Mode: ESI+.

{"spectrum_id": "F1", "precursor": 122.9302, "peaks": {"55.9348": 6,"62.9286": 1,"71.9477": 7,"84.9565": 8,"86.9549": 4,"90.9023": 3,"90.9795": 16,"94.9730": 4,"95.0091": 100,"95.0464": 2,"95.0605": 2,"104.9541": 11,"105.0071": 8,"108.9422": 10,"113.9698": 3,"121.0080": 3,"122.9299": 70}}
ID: Likely inorganic or metal-containing ion. This scan alone may not settle the call. (p = 0.64). Retention time: 1160 s.

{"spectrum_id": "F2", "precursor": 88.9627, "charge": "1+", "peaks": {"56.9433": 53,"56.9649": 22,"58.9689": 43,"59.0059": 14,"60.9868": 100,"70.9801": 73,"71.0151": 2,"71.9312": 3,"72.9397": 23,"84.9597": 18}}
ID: Likely inorganic or metal-containing ion. (p = 0.80). Retention time: 1175 s.

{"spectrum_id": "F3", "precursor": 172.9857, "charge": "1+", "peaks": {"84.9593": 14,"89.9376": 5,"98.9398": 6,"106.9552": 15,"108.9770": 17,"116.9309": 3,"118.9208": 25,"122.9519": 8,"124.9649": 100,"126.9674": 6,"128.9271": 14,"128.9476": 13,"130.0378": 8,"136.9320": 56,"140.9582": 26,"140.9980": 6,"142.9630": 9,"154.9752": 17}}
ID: Likely inorganic or metal-containing ion. (p = 0.80). Retention time: 1185 s.

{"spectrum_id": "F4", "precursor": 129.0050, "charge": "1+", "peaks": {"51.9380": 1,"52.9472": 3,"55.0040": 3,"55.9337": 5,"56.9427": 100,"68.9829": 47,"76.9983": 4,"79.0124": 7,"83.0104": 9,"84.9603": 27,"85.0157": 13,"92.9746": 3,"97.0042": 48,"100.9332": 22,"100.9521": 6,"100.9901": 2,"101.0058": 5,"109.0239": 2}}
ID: Likely inorganic or metal-containing ion. (p = 0.80). Retention time: 1186 s.

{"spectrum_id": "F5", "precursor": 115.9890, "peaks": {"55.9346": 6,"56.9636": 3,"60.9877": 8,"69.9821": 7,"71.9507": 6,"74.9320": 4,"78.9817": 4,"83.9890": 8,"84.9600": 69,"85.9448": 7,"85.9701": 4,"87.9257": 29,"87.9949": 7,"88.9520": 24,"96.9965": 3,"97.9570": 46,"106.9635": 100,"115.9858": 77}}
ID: Likely inorganic or metal-containing ion. (p = 0.80). Retention time: 1194 s.

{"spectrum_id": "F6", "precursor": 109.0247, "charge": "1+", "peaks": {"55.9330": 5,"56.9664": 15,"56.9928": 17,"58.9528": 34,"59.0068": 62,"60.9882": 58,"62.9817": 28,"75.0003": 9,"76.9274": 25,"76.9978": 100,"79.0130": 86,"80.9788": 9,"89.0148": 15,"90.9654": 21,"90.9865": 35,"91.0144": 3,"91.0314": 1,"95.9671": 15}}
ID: Precursor loses CH2O to 79.0130, CH4O to 76.9978, C2H6O to 62.9817. Retention time: 1198 s.

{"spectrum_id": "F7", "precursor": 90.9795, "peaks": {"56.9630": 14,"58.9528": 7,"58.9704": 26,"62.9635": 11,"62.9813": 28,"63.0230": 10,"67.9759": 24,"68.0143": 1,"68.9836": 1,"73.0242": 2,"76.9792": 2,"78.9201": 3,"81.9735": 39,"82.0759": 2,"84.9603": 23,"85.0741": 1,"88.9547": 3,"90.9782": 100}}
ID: Likely inorganic or metal-containing ion. (p = 0.80). Retention time: 1205 s.

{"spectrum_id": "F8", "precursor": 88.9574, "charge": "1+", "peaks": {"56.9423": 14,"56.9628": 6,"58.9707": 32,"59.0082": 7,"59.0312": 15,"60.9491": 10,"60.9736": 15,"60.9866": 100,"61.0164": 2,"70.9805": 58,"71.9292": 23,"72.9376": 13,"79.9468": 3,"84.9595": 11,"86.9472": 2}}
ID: Likely inorganic or metal-containing ion. (p = 0.80). Retention time: 1206 s.

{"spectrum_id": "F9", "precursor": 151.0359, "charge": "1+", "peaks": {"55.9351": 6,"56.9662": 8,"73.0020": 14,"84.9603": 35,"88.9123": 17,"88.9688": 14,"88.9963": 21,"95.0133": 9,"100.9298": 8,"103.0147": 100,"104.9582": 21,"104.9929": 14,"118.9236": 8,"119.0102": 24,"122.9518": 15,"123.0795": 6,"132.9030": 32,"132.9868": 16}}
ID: Precursor loses CH4O to 119.0102, C2H6O to 104.9929. Retention time: 1227 s.

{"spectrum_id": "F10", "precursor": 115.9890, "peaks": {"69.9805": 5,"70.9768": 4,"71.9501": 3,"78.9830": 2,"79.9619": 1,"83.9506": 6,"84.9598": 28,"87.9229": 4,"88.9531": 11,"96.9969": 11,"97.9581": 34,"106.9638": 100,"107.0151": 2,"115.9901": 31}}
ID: Likely inorganic or metal-containing ion. (p = 0.80). Retention time: 1228 s.

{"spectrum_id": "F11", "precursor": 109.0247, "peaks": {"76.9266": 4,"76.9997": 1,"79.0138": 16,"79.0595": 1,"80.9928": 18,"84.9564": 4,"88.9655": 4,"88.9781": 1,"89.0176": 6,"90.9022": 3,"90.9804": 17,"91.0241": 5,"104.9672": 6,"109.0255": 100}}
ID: Precursor loses HF to 89.0176, C2H4 to 80.9928, CH2O to 79.0138. Retention time: 1232 s.

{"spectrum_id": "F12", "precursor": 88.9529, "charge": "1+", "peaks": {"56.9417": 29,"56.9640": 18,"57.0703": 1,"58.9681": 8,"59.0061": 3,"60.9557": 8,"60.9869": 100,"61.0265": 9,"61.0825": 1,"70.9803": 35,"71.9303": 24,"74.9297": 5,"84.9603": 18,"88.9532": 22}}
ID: Likely inorganic or metal-containing ion. (p = 0.80). Retention time: 1245 s.

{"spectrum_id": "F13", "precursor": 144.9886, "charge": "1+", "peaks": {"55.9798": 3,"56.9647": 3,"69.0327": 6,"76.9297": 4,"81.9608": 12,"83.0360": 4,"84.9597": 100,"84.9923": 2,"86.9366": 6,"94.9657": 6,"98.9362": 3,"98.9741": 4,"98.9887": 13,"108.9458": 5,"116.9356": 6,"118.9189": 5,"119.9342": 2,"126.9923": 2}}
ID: Likely inorganic or metal-containing ion. (p = 0.80). Retention time: 1261 s.

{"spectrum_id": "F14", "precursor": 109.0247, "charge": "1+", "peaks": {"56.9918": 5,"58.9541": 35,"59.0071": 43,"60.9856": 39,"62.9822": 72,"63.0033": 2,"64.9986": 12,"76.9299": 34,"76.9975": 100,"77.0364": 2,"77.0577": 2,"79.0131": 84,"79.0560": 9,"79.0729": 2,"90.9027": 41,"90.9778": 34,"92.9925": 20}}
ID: Precursor loses CH2O to 79.0131, CH4O to 76.9975, C2H6O to 62.9822. Retention time: 1265 s.

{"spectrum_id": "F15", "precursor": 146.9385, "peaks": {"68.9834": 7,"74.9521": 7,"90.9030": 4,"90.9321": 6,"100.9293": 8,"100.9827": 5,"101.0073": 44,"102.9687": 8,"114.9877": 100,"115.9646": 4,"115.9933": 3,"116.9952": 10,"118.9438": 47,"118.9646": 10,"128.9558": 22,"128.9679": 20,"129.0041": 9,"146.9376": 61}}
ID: Likely inorganic or metal-containing ion. (p = 0.80). Retention time: 1273 s.

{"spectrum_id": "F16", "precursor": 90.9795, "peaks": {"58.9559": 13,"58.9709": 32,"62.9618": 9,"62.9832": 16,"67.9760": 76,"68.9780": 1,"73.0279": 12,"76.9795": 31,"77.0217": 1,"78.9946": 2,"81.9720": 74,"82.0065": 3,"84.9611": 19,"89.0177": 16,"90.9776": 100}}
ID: Likely inorganic or metal-containing ion. (p = 0.80). Retention time: 1275 s.

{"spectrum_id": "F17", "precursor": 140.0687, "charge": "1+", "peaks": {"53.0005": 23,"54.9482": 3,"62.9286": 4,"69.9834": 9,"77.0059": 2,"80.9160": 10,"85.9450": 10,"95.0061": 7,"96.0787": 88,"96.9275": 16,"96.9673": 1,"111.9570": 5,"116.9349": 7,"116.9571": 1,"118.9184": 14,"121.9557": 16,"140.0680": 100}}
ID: Best ion formula, uncertain: C5H11NNaO2+. (p = 0.70). Retention time: 1283 s.
Assigned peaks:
  140.0680 = C5H11NNaO2+ precursor
  96.0787 = C4H11NNa+
  53.0005 = CH2NaO+

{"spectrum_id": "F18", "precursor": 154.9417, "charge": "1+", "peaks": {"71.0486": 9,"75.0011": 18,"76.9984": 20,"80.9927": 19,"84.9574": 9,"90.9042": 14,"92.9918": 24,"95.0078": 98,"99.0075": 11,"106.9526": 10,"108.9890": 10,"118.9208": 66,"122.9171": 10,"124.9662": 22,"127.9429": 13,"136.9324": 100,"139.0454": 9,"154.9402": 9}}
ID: Likely inorganic or metal-containing ion. (p = 0.80). Retention time: 1291 s.

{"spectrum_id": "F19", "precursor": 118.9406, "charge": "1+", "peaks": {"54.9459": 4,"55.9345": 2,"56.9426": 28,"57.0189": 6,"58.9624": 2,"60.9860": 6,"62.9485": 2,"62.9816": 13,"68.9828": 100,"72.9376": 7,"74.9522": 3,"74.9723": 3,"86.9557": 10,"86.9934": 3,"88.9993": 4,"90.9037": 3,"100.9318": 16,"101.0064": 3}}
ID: Likely inorganic or metal-containing ion. (p = 0.80). Retention time: 1302 s.

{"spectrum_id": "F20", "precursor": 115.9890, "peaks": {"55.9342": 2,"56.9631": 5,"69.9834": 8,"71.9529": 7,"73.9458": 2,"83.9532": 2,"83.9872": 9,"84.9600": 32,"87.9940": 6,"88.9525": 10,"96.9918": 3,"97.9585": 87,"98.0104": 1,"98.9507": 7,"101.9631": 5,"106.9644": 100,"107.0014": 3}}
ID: Likely inorganic or metal-containing ion. (p = 0.80). Retention time: 1311 s.

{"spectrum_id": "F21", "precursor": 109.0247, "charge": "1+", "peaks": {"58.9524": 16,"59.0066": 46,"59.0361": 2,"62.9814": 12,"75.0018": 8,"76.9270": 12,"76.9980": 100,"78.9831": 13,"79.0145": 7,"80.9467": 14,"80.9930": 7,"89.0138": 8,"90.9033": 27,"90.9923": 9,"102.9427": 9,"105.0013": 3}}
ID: Precursor loses CH4O to 76.9980, C2H6O to 62.9814. Retention time: 1333 s.

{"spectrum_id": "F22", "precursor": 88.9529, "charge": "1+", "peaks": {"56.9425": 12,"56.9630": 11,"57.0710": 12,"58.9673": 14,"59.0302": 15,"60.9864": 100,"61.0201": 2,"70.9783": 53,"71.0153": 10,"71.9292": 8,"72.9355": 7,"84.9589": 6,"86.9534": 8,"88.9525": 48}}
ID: Likely inorganic or metal-containing ion. (p = 0.80). Retention time: 1338 s.

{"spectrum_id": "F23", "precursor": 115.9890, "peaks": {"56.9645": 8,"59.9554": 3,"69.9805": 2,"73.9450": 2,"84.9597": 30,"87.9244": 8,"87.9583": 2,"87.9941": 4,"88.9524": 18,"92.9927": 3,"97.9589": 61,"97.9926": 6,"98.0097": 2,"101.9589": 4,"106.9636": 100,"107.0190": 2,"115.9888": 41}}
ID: Likely inorganic or metal-containing ion. (p = 0.80). Retention time: 1353 s.

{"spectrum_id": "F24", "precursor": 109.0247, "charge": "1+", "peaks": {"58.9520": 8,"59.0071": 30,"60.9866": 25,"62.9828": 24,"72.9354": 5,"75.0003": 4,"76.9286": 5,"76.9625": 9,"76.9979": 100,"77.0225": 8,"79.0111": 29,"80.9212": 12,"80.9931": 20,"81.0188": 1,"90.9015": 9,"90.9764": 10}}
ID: Precursor loses C2H4 to 80.9931, CH4O to 76.9979, C2H6O to 62.9828. Retention time: 1364 s.

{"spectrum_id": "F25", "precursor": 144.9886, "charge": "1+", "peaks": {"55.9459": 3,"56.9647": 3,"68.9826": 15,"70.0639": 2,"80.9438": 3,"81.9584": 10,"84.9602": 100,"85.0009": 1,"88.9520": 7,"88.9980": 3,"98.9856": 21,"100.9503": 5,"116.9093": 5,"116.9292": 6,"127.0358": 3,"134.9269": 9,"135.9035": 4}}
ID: Likely inorganic or metal-containing ion. (p = 0.80). Retention time: 1366 s.

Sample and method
Species: Mus musculus
MS platform: 6545 Q-TOF LC/MS
Latitude and longitude as deposited: 40.00 N, 83.02 W
Extract: chloroform-methanol-water (1:3:1)
Treatment: LPS, no vesicle treatment
Health: ARDS (acute respiratory distress syndrome)
Material: bronchoalveolar lavage fluid
Dataset: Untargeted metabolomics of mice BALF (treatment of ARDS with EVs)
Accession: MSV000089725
